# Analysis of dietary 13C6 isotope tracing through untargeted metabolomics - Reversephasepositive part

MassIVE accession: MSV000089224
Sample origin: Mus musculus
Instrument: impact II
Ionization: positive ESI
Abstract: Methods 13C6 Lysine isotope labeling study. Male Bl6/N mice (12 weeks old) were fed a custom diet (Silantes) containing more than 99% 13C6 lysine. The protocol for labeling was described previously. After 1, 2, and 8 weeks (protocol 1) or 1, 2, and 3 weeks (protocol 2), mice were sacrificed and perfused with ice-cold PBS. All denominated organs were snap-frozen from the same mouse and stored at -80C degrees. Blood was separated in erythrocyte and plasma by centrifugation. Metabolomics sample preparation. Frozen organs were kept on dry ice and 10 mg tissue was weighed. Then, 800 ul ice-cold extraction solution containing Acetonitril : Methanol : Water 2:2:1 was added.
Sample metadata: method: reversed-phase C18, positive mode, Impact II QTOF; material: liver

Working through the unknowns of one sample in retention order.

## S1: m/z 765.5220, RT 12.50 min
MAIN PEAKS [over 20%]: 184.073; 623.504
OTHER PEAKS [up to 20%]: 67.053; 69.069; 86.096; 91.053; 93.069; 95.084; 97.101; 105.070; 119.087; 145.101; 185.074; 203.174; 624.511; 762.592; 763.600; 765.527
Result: Best ion formula, uncertain: C43H75NO8P+.

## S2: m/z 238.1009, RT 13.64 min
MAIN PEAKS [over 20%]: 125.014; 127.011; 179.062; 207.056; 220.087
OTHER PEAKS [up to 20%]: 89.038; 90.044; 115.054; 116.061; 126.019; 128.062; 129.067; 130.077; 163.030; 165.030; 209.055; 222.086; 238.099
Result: Low-mass fragments fit 115.054 C9H7+, 89.038 C7H5+.

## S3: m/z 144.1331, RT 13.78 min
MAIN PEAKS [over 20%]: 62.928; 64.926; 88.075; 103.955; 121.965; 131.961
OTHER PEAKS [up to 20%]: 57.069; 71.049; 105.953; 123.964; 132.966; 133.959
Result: Not annotated.

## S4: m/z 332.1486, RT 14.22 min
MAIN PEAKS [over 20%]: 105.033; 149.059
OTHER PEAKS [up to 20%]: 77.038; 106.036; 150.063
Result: Likely Diethylene glycol dibenzoate, O=C(OCCOCCOC(=O)c1ccccc1)c1ccccc1 or a close isomer (C18H18O5, [M+NH4]+). Likely class: Benzene and substituted derivatives. Confidence 0.88.
Chance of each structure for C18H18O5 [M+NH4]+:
  0.48 Diethylene glycol dibenzoate, O=C(OCCOCCOC(=O)c1ccccc1)c1ccccc1
  0.52 not listed

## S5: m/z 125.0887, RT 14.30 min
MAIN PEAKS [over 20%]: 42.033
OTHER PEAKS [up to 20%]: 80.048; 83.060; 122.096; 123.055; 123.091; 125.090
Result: No annotation.

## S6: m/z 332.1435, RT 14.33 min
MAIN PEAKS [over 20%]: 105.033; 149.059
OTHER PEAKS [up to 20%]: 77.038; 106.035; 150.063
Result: Candidate ion formulas, none certain: C13H22N3O7+, score 0.33. Low-mass fragments fit 77.038 C6H5+.

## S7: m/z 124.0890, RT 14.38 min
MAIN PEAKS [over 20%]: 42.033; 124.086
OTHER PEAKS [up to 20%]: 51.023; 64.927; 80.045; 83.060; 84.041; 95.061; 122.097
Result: Low-mass fragments fit 95.061 C5H7N2+, 51.023 C4H3+.

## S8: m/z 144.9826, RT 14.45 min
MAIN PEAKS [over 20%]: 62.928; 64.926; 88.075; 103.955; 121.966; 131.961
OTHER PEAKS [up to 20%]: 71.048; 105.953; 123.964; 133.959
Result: Likely inorganic or metal-containing ion. Confidence 0.80.

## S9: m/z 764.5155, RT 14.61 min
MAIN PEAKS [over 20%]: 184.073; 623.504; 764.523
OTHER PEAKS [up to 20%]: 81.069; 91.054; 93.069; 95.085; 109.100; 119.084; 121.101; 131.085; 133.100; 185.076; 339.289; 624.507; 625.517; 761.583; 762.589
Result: Best ion formula, uncertain: C43H75NO8P+. Confidence 0.85.

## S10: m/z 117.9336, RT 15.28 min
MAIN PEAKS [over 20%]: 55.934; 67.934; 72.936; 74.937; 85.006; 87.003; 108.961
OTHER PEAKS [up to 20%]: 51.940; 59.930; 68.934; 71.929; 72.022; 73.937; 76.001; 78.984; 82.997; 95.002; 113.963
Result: Likely inorganic or metal-containing ion. Confidence 0.65.

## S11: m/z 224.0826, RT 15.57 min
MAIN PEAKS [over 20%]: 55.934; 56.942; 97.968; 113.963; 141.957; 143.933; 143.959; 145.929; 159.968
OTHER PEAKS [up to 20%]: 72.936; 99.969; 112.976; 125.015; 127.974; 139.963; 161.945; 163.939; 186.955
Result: Reads as iron adduct ion (FeC9H18N3+). Confidence 0.89.

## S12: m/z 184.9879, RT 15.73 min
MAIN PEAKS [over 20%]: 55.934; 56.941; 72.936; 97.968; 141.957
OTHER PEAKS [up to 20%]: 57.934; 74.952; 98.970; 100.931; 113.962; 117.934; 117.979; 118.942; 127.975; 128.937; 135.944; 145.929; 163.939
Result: Likely inorganic or metal-containing ion. Confidence 0.80.

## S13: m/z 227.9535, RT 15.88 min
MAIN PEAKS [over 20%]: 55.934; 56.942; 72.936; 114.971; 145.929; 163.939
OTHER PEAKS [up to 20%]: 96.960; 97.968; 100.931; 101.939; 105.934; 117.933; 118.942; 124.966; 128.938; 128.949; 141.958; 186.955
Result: Likely inorganic or metal-containing ion. Confidence 0.65.

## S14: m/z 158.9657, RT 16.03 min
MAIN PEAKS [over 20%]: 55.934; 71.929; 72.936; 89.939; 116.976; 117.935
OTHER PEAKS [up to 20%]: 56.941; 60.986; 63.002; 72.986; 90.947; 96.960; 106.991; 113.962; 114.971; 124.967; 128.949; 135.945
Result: Likely inorganic or metal-containing ion. Confidence 0.80.
